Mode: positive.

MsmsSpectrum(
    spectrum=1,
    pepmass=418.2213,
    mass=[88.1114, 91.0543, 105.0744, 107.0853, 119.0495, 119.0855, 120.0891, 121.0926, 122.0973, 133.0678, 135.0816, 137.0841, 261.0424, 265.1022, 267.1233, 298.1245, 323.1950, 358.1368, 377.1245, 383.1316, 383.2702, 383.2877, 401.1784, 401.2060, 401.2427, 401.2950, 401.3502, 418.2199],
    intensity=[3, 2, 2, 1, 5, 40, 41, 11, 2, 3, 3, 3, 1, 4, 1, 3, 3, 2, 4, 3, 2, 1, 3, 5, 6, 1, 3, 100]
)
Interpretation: Low-mass fragments fit 119.0855 C9H11+, 88.1114 C5H14N+. tR 0.6 min.

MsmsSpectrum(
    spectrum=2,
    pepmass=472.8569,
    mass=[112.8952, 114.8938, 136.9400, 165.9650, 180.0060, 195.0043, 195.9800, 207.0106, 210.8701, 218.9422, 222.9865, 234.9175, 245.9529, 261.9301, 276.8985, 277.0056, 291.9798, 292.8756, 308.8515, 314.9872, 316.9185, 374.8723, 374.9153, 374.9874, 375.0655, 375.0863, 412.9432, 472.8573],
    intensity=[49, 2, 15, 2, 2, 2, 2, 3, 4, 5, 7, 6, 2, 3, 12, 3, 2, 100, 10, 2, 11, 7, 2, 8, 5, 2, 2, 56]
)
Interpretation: Likely inorganic or metal-containing ion. tR 0.4 min.

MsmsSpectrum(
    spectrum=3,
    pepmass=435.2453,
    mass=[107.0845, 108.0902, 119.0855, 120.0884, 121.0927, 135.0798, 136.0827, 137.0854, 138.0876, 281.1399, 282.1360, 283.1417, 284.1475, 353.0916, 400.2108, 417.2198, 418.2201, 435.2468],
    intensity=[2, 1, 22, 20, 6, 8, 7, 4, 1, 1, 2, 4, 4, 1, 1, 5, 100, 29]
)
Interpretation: Precursor loses NH3 to 418.2201. Low-mass fragments fit 119.0855 C9H11+. tR 0.6 min.

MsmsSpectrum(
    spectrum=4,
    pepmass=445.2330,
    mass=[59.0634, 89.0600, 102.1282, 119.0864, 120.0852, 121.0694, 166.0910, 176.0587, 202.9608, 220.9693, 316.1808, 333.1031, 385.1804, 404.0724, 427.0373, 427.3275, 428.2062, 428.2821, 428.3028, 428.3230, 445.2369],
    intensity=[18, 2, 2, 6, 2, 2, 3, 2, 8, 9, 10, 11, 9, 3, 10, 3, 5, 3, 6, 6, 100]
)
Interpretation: Precursor loses NH3 to 428.2062. Low-mass fragments fit 119.0864 C9H11+, 102.1282 C6H16N+, 89.0600 C4H9O2+. tR 1.1 min.

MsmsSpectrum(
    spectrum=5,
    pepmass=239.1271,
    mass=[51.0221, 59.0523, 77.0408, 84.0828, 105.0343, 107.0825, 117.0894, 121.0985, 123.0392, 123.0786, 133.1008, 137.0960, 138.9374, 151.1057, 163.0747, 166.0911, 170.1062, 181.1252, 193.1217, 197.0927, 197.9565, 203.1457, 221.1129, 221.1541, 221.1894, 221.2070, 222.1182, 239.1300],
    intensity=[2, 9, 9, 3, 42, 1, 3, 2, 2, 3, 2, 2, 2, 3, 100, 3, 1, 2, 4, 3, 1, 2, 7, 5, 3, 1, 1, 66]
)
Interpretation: Tentative formulas, best first: C13H19O4+ (score 0.91, explains 45%). The first would be C13H18O4 as [M+H]+. Under C13H19O4+: assigned ions: 193.1217 C12H17O2+, 163.0747 C10H11O2+, 105.0343 C7H5O+. tR 0.5 min.

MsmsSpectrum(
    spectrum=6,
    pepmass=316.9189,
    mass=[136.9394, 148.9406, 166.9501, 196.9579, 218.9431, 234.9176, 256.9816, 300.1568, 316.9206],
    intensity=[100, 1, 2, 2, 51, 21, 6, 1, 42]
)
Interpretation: Reads as salt cluster ion (C4H9O8PNaK2+). tR 0.5 min.

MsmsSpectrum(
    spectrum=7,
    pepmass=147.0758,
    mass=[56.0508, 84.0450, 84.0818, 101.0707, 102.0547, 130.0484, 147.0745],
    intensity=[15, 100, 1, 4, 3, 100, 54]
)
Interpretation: Precursor loses NH3 to 130.0484. Low-mass fragments fit 84.0450 C4H6NO+. Often a marker: 84.0450 (glutamate or glutamine fragment); isomers are possible. tR 0.4 min.

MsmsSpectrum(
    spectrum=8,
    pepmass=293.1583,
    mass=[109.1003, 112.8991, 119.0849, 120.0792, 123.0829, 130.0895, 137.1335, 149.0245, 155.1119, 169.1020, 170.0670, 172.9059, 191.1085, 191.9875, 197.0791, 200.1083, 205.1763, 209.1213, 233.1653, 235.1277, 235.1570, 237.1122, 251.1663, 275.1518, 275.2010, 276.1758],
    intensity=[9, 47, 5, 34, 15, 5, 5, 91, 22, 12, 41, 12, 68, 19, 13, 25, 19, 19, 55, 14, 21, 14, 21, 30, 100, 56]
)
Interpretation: Low-mass fragments fit 109.1003 C8H13+. tR 0.6 min.

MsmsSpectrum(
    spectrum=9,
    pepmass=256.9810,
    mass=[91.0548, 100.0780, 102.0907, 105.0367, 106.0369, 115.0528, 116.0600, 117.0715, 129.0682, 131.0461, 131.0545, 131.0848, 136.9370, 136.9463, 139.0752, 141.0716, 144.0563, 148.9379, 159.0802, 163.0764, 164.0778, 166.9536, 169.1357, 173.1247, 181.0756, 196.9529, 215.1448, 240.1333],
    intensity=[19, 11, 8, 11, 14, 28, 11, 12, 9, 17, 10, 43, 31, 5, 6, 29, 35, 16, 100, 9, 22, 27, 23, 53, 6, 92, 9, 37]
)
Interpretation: Likely inorganic or metal-containing ion. This scan alone may not settle the call. tR 0.5 min.

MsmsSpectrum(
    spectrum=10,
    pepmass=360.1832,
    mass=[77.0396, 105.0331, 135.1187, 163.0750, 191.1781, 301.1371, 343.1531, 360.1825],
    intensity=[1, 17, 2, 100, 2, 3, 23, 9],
    ion=["", "C7H5O+", "", "C10H11O2+ loss of C10H15NO3", "", "", "C20H23O5+ loss of NH3", "precursor"]
)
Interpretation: Tentatively Di(propylene glycol) dibenzoate, CC(COCC(C)OC(=O)c1ccccc1)OC(=O)c1ccccc1 or a related isomer (C20H22O5, [M+NH4]+). tR 1.0 min.
Structure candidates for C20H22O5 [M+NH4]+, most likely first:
Di(propylene glycol) dibenzoate, CC(COCC(C)OC(=O)c1ccccc1)OC(=O)c1ccccc1 (0.40)
3-(3-benzoyloxypropoxy)propyl benzoate, O=C(OCCCOCCCOC(=O)c1ccccc1)c1ccccc1 (0.08)
2-(2-benzoyloxypropoxy)propyl benzoate, CC(COC(=O)c1ccccc1)OCC(C)OC(=O)c1ccccc1 (0.04)
2-(1-benzoyloxypropan-2-yloxy)propyl benzoate, CC(COC(=O)c1ccccc1)OC(C)COC(=O)c1ccccc1 (0.03)
not listed (0.45)

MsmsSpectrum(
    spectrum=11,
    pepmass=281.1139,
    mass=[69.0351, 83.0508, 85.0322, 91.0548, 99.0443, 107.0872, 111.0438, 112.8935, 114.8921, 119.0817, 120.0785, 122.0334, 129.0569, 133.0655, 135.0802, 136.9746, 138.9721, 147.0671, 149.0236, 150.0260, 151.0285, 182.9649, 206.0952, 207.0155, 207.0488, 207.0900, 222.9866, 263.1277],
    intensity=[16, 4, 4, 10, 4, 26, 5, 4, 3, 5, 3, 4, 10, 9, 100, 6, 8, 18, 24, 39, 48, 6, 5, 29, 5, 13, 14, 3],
    ion=["", "", "", "C7H7+ loss of C6H10N2O5", "", "", "C6H7O2+ loss of C7H10N2O3", "", "", "C4H11N2O2+ loss of C9H6O3", "", "", "", "C9H9O+ loss of C4H8N2O4", "C9H11O+ loss of C4H6N2O4", "", "", "C9H9NO+•", "C8H5O3+ loss of C5H12N2O2", "", "", "", "", "C9H5NO5+•", "", "C11H13NO3+•", "", ""]
)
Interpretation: Best ion formula, uncertain: C13H17N2O5+. The call may need more than this one scan. tR 0.5 min.
Structure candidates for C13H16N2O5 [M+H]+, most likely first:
H-phe-asp-oh, NC(Cc1ccccc1)C(=O)NC(CC(=O)O)C(=O)O (0.40)
not listed (0.60)

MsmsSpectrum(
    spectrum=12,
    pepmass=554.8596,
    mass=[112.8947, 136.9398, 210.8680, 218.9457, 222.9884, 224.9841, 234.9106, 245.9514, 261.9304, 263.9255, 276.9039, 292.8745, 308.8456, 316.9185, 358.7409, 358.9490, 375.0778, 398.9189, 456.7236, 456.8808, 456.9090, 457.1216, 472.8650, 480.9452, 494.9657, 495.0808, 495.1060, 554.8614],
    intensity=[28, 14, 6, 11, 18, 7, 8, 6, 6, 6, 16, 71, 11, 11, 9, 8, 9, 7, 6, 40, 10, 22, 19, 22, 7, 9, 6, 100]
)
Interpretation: Likely inorganic or metal-containing ion. tR 0.4 min.

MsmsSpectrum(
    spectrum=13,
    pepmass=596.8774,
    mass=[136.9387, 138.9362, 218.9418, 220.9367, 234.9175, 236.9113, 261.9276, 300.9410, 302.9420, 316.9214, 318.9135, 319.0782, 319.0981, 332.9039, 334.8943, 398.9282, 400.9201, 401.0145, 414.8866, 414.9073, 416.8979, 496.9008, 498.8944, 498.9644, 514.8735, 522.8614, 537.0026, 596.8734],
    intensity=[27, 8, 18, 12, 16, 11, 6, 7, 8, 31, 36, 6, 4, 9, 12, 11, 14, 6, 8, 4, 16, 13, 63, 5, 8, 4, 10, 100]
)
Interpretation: Likely inorganic or metal-containing ion. tR 0.4 min.

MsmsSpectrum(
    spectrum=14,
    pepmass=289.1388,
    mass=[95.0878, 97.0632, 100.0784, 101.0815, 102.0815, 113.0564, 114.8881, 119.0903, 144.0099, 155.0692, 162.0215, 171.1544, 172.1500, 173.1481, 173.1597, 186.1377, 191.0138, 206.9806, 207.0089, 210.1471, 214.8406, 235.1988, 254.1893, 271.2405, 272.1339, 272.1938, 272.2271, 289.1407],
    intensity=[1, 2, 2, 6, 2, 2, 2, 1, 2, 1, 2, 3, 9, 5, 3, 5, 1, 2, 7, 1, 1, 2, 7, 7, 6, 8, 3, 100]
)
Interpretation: Low-mass fragments fit 101.0815 C3H9N4+. tR 0.5 min.

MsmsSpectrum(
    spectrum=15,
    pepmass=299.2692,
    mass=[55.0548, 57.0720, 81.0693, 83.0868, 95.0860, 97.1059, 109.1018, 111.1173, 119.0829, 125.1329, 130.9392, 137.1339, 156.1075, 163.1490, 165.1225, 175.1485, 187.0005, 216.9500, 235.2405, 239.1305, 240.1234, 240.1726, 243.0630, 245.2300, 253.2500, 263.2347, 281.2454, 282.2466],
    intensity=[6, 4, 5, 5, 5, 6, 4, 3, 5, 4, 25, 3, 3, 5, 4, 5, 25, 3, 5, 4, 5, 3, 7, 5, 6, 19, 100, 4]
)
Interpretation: Low-mass fragments fit 81.0693 C6H9+, 55.0548 C4H7+. tR 1.0 min.

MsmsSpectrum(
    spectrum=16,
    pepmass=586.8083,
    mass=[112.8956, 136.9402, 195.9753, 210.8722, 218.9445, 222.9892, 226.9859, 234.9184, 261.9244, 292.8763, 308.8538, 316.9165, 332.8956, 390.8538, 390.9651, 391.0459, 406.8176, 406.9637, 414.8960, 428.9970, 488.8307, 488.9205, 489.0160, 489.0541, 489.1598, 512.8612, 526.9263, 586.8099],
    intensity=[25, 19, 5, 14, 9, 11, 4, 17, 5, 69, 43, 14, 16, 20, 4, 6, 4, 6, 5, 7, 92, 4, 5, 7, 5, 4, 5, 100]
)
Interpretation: Likely inorganic or metal-containing ion. tR 0.4 min.

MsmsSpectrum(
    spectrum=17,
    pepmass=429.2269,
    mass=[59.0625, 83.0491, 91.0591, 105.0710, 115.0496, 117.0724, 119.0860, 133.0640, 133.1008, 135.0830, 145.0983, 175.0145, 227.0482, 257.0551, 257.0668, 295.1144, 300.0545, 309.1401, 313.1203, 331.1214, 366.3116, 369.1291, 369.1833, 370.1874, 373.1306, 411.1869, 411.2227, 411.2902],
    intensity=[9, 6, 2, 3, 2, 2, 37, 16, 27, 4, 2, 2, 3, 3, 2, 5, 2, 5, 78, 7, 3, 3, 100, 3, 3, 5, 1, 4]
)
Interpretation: Low-mass fragments fit 133.1008 C10H13+, 119.0860 C9H11+. tR 0.8 min.

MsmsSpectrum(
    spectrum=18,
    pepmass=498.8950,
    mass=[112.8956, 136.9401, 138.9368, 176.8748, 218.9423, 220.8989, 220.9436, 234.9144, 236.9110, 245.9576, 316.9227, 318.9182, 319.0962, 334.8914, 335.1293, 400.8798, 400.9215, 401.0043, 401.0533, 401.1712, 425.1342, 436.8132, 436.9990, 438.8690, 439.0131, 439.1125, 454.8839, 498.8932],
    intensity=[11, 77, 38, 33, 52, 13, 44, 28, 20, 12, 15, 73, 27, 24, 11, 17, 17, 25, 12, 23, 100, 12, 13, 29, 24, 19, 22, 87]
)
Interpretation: Likely inorganic or metal-containing ion. tR 0.5 min.

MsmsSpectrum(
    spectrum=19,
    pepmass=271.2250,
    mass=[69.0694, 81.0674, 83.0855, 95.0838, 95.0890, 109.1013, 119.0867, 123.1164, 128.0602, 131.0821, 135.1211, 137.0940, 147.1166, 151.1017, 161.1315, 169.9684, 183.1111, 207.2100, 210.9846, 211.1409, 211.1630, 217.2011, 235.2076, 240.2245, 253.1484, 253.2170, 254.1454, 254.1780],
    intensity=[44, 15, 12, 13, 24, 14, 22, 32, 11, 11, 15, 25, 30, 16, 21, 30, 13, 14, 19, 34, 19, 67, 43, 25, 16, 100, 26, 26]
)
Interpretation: Low-mass fragments fit 123.1164 C9H15+, 109.1013 C8H13+, 83.0855 C6H11+, 69.0694 C5H9+. tR 0.8 min.

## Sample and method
Source: Homo sapiens
This injection: dose: 200 µM oleate for 24 h; genotype: PNPLA3 I148M variant overexpression; treatment: BSA-oleate; strain: HuH-7_Lok; medium: delipidated serum DMEM; material: HuH-7_Lok liver cell line cells
Dataset: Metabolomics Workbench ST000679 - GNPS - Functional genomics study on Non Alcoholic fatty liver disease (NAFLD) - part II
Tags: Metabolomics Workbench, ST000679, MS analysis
